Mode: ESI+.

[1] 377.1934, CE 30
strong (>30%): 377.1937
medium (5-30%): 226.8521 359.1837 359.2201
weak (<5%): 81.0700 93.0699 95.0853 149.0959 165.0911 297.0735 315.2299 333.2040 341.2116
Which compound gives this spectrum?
Composition C16H34KO7+; not identified further. Another ion of the same compound would help confirm this.
